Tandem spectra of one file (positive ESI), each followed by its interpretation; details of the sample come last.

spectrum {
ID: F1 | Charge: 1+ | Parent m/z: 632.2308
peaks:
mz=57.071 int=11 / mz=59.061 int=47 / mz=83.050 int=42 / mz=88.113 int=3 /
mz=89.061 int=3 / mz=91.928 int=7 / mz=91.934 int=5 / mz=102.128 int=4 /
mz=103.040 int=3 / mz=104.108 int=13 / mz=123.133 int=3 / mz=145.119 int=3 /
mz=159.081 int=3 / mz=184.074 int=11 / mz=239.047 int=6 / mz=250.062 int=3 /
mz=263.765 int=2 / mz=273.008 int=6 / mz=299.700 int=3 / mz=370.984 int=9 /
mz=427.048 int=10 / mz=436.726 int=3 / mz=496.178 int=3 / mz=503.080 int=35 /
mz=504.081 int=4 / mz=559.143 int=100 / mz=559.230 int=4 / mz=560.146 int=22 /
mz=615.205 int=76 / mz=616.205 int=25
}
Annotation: Precursor loses NH3 to 615.205. Fragments with one fitting formula: 104.108 C5H14NO+, 59.061 C2H7N2+, 57.071 C4H9+. Formula: undetermined. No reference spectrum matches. RT = 3.5 min

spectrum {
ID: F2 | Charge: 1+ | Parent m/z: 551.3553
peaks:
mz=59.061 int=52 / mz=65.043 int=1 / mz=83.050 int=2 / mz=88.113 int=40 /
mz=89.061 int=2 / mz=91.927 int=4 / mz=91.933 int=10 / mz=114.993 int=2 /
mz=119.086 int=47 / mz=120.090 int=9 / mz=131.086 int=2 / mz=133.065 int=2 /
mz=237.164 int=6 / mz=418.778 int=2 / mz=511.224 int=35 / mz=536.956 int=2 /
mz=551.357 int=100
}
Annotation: Ion formula C29H52NaO8+; adduct and structure open. Another ion of the same compound would help confirm this. RT = 3.5 min

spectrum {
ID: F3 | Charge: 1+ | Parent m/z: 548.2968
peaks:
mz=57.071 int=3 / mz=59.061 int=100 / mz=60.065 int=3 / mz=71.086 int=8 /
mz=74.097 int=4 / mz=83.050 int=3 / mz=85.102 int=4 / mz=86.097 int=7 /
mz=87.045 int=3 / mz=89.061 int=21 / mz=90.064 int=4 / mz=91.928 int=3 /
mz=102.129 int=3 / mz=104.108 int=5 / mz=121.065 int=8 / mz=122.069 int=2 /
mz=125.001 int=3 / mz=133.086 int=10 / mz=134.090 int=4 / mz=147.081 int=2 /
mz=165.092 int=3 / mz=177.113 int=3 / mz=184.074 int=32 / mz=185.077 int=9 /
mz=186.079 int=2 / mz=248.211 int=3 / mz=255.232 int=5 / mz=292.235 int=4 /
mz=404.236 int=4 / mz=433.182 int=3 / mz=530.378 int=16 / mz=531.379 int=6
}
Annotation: Fragments with one fitting formula: 104.108 C5H14NO+, 89.061 C4H9O2+, 86.097 C5H12N+, 71.086 C5H11+, 59.061 C2H7N2+. Formula: undetermined. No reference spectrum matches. RT = 3.5 min

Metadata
Organism: Homo sapiens
Mass spectrometer: Q-Exactive
Preparation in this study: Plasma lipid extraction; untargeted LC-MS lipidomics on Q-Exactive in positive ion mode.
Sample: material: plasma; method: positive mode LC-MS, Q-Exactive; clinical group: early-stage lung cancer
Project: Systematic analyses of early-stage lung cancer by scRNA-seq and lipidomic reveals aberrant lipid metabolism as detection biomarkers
